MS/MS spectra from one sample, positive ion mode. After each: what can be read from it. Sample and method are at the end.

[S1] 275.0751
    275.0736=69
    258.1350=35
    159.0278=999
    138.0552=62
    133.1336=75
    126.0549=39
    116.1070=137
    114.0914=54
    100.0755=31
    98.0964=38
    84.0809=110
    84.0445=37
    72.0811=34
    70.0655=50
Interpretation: Tentatively Deoxyinosine, O=c1[nH]cnc2c1ncn2C1CC(O)C(CO)O1 (C10H12N4O4, [M+Na]+). Retention 23 s.
Peak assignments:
- 70.0655 C4H8N+
- 84.0809 C5H10N+
- 138.0552 C7H8NO2+
- 159.0278 C5H4N4NaO+
- 275.0736 C10H12N4NaO4+ precursor
Structure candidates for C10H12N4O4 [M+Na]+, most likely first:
- Deoxyinosine, O=c1[nH]cnc2c1ncn2C1CC(O)C(CO)O1 0.58
- something else 0.42

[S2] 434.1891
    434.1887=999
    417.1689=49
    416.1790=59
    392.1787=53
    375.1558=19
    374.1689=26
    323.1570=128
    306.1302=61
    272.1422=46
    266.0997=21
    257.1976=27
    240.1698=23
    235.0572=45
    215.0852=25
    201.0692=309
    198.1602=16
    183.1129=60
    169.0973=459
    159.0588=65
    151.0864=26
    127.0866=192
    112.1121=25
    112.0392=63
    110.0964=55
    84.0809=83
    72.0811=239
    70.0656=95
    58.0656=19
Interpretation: Likely formula C17H31N5O4S2 ([M+H]+, ion C17H32N5O4S2+). Likely class: Carboxylic acids and derivatives. Retention 24 s.
Peak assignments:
- 58.0656 C3H8N+
- 70.0656 C4H8N+
- 72.0811 C4H10N+
- 84.0809 C5H10N+
- 110.0964 C7H12N+
- 112.0392 C5H6NO2+
- 112.1121 C7H14N+
- 127.0866 C6H11N2O+
- 151.0864 C8H11N2O+
- 159.0588 C6H11N2OS+
- 169.0973 C8H13N2O2+
- 183.1129 C9H15N2O2+
- 240.1698 C12H22N3O2+
- 257.1976 C12H25N4O2+
- 266.0997 C9H20N3O2S2+
- 272.1422 C12H22N3O2S+
- 306.1302 C12H24N3O2S2+
- 323.1570 C12H27N4O2S2+
- 374.1689 C15H28N5O2S2+
- 392.1787 C15H30N5O3S2+
- 416.1790 C17H30N5O3S2+
- 434.1887 C17H32N5O4S2+ precursor

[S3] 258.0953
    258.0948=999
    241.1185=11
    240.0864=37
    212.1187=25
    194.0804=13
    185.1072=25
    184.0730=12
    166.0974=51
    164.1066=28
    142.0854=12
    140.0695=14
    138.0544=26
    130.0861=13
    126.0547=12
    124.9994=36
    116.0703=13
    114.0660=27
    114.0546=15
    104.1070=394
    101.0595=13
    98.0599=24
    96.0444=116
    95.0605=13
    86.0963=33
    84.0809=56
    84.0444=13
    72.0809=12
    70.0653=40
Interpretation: Low-mass fragments fit 166.0974 C8H12N3O+, 114.0660 C4H8N3O+, 104.1070 C5H14NO+, 98.0599 C5H8NO+, 96.0444 C5H6NO+, 86.0963 C5H12N+, 84.0809 C5H10N+, 70.0653 C4H8N+. Ranked ion formulas (unconfirmed): C15H16NOS+ (score 0.33, explains 57%). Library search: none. Retention 22 s.

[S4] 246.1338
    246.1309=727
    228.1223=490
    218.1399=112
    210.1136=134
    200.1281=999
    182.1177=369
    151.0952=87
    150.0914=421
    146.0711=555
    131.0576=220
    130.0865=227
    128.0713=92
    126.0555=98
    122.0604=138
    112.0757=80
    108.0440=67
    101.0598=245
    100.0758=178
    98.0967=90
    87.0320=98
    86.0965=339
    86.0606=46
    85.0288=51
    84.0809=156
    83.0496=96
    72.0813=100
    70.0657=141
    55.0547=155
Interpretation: Mass differences fit H2O to 228.1223, CH2O2 to 200.1281, CH2O2 + H2O to 182.1177, C6H10O4 to 100.0758. Low-mass fragments fit 146.0711 C8H8N3+, 130.0865 C6H12NO2+, 128.0713 C6H10NO2+, 126.0555 C6H8NO2+, 112.0757 C6H10NO+, 101.0598 C5H9O2+, 100.0758 C5H10NO+, 98.0967 C6H12N+, 86.0965 C5H12N+, 85.0288 C4H5O2+, 84.0809 C5H10N+, 83.0496 C5H7O+, 72.0813 C4H10N+, 70.0657 C4H8N+, 55.0547 C4H7+. Formula: undetermined. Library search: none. Retention 24 s.

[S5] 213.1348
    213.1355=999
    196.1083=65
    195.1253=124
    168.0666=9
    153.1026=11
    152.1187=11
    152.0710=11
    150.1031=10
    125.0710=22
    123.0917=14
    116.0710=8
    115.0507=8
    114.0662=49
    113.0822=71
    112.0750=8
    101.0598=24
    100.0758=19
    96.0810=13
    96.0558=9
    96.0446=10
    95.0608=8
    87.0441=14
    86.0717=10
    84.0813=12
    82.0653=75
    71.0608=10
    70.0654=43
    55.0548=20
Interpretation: Composition C9H17N4O2+; not identified further. Retention 24 s.
Peak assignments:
- 55.0548 C4H7+
- 70.0654 C4H8N+
- 71.0608 C3H7N2+
- 82.0653 C5H8N+
- 84.0813 C5H10N+
- 86.0717 C3H8N3+
- 87.0441 C4H7O2+
- 95.0608 C5H7N2+
- 96.0446 C5H6NO+
- 96.0558 C4H6N3+
- 96.0810 C6H10N+
- 100.0758 C5H10NO+
- 101.0598 C5H9O2+
- 112.0750 C6H10NO+
- 113.0822 C4H9N4+
- 114.0662 C4H8N3O+
- 115.0507 C4H7N2O2+
- 123.0917 C7H11N2+
- 125.0710 C6H9N2O+
- 150.1031 C8H12N3+
- 152.0710 C8H10NO2+
- 152.1187 C8H14N3+
- 153.1026 C8H13N2O+
- 196.1083 C9H14N3O2+
- 213.1355 C9H17N4O2+ precursor

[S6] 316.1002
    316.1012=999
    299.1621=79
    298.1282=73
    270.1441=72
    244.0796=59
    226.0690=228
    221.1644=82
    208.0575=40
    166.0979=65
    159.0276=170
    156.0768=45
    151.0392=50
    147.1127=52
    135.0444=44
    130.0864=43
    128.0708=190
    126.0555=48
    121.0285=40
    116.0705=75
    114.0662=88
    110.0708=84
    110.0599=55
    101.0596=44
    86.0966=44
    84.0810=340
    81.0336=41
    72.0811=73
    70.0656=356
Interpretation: [M+Na]+ of C11H19NO8; a weak lead is N-Acetylmuramic Acid, CC(=O)NC1C(O)OC(CO)C(O)C1OC(C)C(=O)O or something close to it. This scan alone may not settle the call. Retention 23 s.
Peak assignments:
- 70.0656 C4H8N+
- 72.0811 C4H10N+
- 81.0336 C5H5O+
- 84.0810 C5H10N+
- 86.0966 C5H12N+
- 101.0596 C5H9O2+
- 110.0599 C6H8NO+
- 116.0705 C5H10NO2+
- 121.0285 C7H5O2+
- 126.0555 C6H8NO2+
- 128.0708 C6H10NO2+
- 130.0864 C6H12NO2+
- 135.0444 C8H7O2+
- 151.0392 C8H7O3+
- 208.0575 C8H11NNaO4+
- 226.0690 C8H13NNaO5+
- 244.0796 C8H15NNaO6+
- 316.1012 C11H19NNaO8+ precursor
Structure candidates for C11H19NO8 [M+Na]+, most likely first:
- N-Acetylmuramic Acid, CC(=O)NC1C(O)OC(CO)C(O)C1OC(C)C(=O)O 0.45
- something else 0.55

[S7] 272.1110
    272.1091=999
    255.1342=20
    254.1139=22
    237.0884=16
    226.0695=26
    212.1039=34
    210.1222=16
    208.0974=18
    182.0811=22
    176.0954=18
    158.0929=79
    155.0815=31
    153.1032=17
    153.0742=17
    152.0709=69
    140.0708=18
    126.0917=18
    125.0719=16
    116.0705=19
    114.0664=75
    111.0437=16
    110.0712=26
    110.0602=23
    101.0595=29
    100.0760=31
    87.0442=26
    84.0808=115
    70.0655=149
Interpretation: Best ion formula, uncertain: C10H19NNaO6+. This ion alone may not settle the call. Retention 26 s.
Peak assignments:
- 70.0655 C4H8N+
- 84.0808 C5H10N+
- 87.0442 C4H7O2+
- 100.0760 C5H10NO+
- 101.0595 C5H9O2+
- 110.0602 C6H8NO+
- 111.0437 C6H7O2+
- 126.0917 C7H12NO+
- 140.0708 C7H10NO2+
- 152.0709 C8H10NO2+
- 182.0811 C9H12NO3+
- 226.0695 C8H13NNaO5+
- 272.1091 C10H19NNaO6+ precursor

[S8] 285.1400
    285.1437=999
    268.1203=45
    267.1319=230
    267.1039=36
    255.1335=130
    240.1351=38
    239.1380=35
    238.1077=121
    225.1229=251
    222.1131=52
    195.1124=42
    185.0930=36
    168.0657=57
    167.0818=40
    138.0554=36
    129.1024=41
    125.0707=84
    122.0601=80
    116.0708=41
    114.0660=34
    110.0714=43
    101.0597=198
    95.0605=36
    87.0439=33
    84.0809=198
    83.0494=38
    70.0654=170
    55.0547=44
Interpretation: Low-mass fragments fit 167.0818 C8H11N2O2+, 138.0554 C7H8NO2+, 129.1024 C6H13N2O+, 122.0601 C7H8NO+, 116.0708 C5H10NO2+, 110.0714 C5H8N3+, 95.0605 C5H7N2+, 87.0439 C4H7O2+, 84.0809 C5H10N+, 83.0494 C5H7O+, 70.0654 C4H8N+, 55.0547 C4H7+. Formula: undetermined. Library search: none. Retention 24 s.

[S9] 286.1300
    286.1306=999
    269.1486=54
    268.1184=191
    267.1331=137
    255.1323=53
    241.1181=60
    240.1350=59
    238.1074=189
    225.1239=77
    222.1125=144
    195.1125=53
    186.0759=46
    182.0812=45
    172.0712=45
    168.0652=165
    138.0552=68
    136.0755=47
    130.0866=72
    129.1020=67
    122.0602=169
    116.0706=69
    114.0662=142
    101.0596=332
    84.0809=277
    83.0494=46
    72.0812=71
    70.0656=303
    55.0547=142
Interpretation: Low-mass fragments fit 138.0552 C7H8NO2+, 136.0755 C8H10NO+, 130.0866 C6H12NO2+, 122.0602 C7H8NO+, 116.0706 C5H10NO2+, 114.0662 C4H8N3O+, 101.0596 C5H9O2+, 84.0809 C5H10N+, 83.0494 C5H7O+, 72.0812 C4H10N+, 70.0656 C4H8N+, 55.0547 C4H7+. Ranked ion formulas (unconfirmed): C14H16N5O2+ (score 0.42, explains 64%). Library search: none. Retention 26 s.

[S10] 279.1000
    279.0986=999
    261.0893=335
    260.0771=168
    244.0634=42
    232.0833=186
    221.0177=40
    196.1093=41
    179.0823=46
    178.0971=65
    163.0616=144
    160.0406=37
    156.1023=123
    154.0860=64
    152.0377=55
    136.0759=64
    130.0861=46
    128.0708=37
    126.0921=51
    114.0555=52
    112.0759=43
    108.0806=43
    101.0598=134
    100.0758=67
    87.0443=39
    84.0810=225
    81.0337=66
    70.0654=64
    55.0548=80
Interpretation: Mass differences fit H2O to 261.0893, H2O + NH3 to 244.0634. Low-mass fragments fit 156.1023 C8H14NO2+, 136.0759 C8H10NO+, 130.0861 C6H12NO2+, 128.0708 C6H10NO2+, 114.0555 C5H8NO2+, 112.0759 C6H10NO+, 108.0806 C7H10N+, 101.0598 C5H9O2+, 100.0758 C5H10NO+, 87.0443 C4H7O2+, 84.0810 C5H10N+, 81.0337 C5H5O+, 70.0654 C4H8N+, 55.0548 C4H7+. Formula: undetermined. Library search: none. Retention 27 s.

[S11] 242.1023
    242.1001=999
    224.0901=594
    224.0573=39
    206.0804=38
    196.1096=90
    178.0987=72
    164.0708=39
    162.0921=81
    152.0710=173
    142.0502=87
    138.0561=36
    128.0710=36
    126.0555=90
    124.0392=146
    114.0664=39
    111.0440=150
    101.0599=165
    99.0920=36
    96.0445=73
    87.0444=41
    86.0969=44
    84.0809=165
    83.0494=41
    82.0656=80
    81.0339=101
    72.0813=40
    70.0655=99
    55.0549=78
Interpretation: Mass differences fit C6H10O4 to 96.0445. Low-mass fragments fit 152.0710 C8H10NO2+, 142.0502 C6H8NO3+, 128.0710 C6H10NO2+, 126.0555 C6H8NO2+, 124.0392 C6H6NO2+, 114.0664 C4H8N3O+, 111.0440 C6H7O2+, 101.0599 C5H9O2+, 99.0920 C5H11N2+, 96.0445 C5H6NO+, 87.0444 C4H7O2+, 86.0969 C5H12N+, 84.0809 C5H10N+, 83.0494 C5H7O+, 82.0656 C5H8N+, 81.0339 C5H5O+, 72.0813 C4H10N+, 70.0655 C4H8N+, 55.0549 C4H7+. Formula: undetermined. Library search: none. Retention 25 s.

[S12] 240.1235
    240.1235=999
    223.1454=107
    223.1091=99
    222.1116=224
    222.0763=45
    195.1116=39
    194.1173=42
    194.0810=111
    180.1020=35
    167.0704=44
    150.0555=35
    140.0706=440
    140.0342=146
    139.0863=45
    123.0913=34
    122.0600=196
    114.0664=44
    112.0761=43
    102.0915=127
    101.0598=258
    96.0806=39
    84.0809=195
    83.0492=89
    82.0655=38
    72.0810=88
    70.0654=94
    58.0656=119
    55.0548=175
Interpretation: Likely formula C12H17NO4 ([M+H]+, ion C12H18NO4+). This scan alone may not settle the call. Retention 27 s.
Peak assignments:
- 55.0548 C4H7+
- 58.0656 C3H8N+
- 70.0654 C4H8N+
- 72.0810 C4H10N+
- 82.0655 C5H8N+
- 83.0492 C5H7O+
- 84.0809 C5H10N+
- 96.0806 C6H10N+
- 101.0598 C5H9O2+
- 102.0915 C5H12NO+
- 112.0761 C6H10NO+
- 122.0600 C7H8NO+
- 140.0342 C6H6NO3+
- 140.0706 C7H10NO2+
- 150.0555 C8H8NO2+
- 167.0704 C9H11O3+
- 180.1020 C10H14NO2+
- 194.0810 C10H12NO3+
- 194.1173 C11H16NO2+
- 222.1116 C12H16NO3+
- 240.1235 C12H18NO4+ precursor

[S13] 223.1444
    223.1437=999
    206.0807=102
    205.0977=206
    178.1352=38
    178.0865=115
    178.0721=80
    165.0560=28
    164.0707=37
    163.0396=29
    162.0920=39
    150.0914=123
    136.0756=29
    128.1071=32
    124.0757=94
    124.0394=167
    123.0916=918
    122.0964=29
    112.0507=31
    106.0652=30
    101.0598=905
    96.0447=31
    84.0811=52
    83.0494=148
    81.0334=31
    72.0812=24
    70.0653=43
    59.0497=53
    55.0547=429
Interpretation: Best ion formula, uncertain: C12H19N2O2+. Retention 27 s.
Peak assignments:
- 55.0547 C4H7+
- 59.0497 C3H7O+
- 70.0653 C4H8N+
- 83.0494 C5H7O+
- 84.0811 C5H10N+
- 101.0598 C5H9O2+
- 123.0916 C7H11N2+
- 124.0394 C6H6NO2+
- 124.0757 C7H10NO+
- 150.0914 C9H12NO+
- 162.0920 C10H12NO+
- 164.0707 C9H10NO2+
- 178.0865 C10H12NO2+
- 223.1437 C12H19N2O2+ precursor

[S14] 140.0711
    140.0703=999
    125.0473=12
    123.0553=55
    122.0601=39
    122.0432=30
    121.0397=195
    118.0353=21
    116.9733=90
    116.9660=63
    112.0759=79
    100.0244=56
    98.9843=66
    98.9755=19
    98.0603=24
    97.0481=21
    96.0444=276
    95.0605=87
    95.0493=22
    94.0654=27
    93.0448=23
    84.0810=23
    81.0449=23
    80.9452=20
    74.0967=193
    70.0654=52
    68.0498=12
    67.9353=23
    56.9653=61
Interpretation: Mass differences fit H2O to 122.0601, CO to 112.0759. Low-mass fragments fit 122.0601 C7H8NO+, 112.0759 C6H10NO+, 98.0603 C5H8NO+, 96.0444 C5H6NO+, 95.0605 C5H7N2+, 95.0493 C6H7O+, 94.0654 C6H8N+, 93.0448 C5H5N2+, 84.0810 C5H10N+, 81.0449 C4H5N2+, 74.0967 C4H12N+, 70.0654 C4H8N+. Formula: undetermined. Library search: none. Retention 26 s.

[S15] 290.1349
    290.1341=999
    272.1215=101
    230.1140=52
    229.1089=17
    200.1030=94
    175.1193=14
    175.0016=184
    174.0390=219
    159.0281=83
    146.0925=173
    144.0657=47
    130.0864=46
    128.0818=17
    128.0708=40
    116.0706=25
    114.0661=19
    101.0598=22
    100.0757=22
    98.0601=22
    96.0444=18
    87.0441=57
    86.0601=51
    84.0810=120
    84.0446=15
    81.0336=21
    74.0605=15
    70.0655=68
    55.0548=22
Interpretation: Best ion formula, uncertain: C11H20N3O6+. This scan alone may not settle the call. Retention 23 s.
Peak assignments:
- 55.0548 C4H7+
- 70.0655 C4H8N+
- 74.0605 C3H8NO+
- 81.0336 C5H5O+
- 84.0446 C4H6NO+
- 84.0810 C5H10N+
- 86.0601 C4H8NO+
- 87.0441 C4H7O2+
- 96.0444 C5H6NO+
- 98.0601 C5H8NO+
- 100.0757 C5H10NO+
- 101.0598 C5H9O2+
- 114.0661 C4H8N3O+
- 116.0706 C5H10NO2+
- 128.0708 C6H10NO2+
- 128.0818 C5H10N3O+
- 130.0864 C6H12NO2+
- 144.0657 C6H10NO3+
- 146.0925 C5H12N3O2+
- 159.0281 C6H7O5+
- 174.0390 C6H8NO5+
- 200.1030 C8H14N3O3+
- 230.1140 C9H16N3O4+
- 290.1341 C11H20N3O6+ precursor

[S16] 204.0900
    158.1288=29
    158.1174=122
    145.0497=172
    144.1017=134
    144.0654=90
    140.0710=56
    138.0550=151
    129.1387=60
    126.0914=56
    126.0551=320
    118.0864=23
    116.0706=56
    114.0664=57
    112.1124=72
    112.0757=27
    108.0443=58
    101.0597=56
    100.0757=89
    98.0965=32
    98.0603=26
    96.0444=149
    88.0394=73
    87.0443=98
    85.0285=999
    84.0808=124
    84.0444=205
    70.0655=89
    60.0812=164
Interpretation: Low-mass fragments fit 138.0550 C7H8NO2+, 126.0914 C7H12NO+, 114.0664 C4H8N3O+, 112.1124 C7H14N+, 100.0757 C5H10NO+, 96.0444 C5H6NO+, 84.0808 C5H10N+, 84.0444 C4H6NO+, 70.0655 C4H8N+, 60.0812 C3H10N+. Formula: undetermined. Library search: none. Retention 25 s.

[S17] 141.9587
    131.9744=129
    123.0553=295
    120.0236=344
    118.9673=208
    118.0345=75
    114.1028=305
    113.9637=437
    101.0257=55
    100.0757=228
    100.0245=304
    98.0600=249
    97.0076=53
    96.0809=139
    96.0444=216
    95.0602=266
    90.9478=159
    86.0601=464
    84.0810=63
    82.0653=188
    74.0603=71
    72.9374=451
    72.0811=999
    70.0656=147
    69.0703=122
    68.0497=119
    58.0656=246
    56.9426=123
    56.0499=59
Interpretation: Likely iron adduct ion: FeC3H4NO2+. This scan alone may not settle the call. Retention 26 s.

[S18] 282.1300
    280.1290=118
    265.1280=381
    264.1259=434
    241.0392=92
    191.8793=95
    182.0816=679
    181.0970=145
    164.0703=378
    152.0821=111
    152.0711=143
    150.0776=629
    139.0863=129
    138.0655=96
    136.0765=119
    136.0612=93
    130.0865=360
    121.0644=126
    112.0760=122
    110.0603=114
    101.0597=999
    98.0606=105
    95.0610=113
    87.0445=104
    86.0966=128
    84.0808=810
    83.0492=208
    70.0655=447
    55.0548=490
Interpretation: Low-mass fragments fit 150.0776 C6H8N5+, 130.0865 C6H12NO2+, 112.0760 C6H10NO+, 110.0603 C6H8NO+, 101.0597 C5H9O2+, 98.0606 C5H8NO+, 87.0445 C4H7O2+, 86.0966 C5H12N+, 84.0808 C5H10N+, 83.0492 C5H7O+, 70.0655 C4H8N+, 55.0548 C4H7+. Formula: undetermined. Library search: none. Retention 26 s.

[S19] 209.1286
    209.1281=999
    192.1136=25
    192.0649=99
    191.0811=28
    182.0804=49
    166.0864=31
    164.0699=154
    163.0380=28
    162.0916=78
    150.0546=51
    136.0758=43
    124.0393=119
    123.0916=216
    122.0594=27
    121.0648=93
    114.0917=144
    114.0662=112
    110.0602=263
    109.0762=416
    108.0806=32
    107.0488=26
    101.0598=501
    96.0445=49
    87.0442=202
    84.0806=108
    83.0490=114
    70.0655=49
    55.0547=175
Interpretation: Best ion formula, uncertain: C11H17N2O2+. Retention 25 s.
Peak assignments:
- 55.0547 C4H7+
- 70.0655 C4H8N+
- 83.0490 C5H7O+
- 84.0806 C5H10N+
- 87.0442 C4H7O2+
- 96.0445 C5H6NO+
- 101.0598 C5H9O2+
- 107.0488 C7H7O+
- 108.0806 C7H10N+
- 109.0762 C6H9N2+
- 110.0602 C6H8NO+
- 114.0917 C6H12NO+
- 121.0648 C8H9O+
- 122.0594 C7H8NO+
- 123.0916 C7H11N2+
- 124.0393 C6H6NO2+
- 136.0758 C8H10NO+
- 150.0546 C8H8NO2+
- 162.0916 C10H12NO+
- 164.0699 C9H10NO2+
- 166.0864 C9H12NO2+
- 209.1281 C11H17N2O2+ precursor

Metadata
Source: Rattus norvegicus
Instrument: Q Exactive
Study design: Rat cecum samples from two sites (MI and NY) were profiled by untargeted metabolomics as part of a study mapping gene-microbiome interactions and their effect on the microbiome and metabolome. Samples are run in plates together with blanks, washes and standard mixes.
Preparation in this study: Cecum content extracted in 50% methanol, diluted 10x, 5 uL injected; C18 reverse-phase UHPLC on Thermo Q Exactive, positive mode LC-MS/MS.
Setting: site MI
Method: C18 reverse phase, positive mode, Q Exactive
Extract: 50% MeOH
Material: cecum
Dataset: CMI - SEED - Cecum Metabolomics
